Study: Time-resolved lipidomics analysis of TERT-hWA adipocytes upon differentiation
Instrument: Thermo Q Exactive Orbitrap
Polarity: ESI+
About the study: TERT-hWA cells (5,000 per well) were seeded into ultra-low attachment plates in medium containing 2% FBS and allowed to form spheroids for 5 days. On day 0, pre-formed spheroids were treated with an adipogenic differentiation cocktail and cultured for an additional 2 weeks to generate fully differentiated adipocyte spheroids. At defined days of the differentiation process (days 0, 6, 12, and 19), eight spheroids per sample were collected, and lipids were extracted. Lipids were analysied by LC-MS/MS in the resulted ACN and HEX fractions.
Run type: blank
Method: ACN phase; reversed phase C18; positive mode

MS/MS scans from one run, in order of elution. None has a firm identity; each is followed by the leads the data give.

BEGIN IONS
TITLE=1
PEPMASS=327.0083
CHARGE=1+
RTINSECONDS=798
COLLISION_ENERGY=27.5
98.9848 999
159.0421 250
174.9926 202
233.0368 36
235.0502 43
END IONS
Tentative composition C9H19Cl3O4P+.

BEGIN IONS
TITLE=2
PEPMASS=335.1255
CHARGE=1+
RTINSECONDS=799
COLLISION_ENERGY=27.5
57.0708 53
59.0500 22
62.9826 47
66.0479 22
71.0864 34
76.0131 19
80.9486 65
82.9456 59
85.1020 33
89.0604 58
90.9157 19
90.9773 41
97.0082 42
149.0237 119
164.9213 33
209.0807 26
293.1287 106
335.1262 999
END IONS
Ion formula C19H20NaO4+; adduct and structure open. Another ion of the same compound would help confirm this.

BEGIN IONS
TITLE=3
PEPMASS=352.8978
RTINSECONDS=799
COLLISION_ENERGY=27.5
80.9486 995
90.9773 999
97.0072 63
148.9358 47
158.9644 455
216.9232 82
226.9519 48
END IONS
Likely inorganic or metal-containing ion. (p = 0.80)

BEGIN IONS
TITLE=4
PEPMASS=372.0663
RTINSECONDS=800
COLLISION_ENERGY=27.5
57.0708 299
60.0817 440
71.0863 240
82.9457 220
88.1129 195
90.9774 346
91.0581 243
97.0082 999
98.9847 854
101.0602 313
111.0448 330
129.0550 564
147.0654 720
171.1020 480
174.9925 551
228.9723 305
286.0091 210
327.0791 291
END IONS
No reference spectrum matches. Ranked ion formulas (unconfirmed): C15H19NO6PS+ 0.11. Fragments with one fitting formula: 171.1020 C9H15O3+, 147.0654 C6H11O4+, 129.0550 C6H9O3+, 111.0448 C6H7O2+, 101.0602 C5H9O2+. The spectrum may be mixed.

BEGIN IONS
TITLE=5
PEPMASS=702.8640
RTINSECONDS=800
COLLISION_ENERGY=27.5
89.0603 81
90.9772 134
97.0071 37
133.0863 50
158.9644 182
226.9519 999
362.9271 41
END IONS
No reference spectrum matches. No formula scored well. Fragments with one fitting formula: 133.0863 C6H13O3+, 89.0603 C4H9O2+.

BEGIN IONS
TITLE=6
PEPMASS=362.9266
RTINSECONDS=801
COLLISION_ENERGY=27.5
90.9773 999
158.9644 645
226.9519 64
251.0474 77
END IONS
Likely salt cluster ion: C5H5O10Na6+. (p = 0.94)

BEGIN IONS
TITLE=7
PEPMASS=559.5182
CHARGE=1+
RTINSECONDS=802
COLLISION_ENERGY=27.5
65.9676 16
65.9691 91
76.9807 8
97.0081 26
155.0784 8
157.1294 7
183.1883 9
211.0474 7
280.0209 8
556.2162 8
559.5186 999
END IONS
Ion formula C34H68N2NaO2+; adduct and structure open. Another ion of the same compound would help confirm this.

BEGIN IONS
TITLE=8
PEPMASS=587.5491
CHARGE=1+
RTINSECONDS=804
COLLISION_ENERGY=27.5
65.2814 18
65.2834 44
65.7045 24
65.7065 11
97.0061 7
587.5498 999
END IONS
Tentative composition C36H72N2NaO2+. Another ion of the same compound would help confirm this.
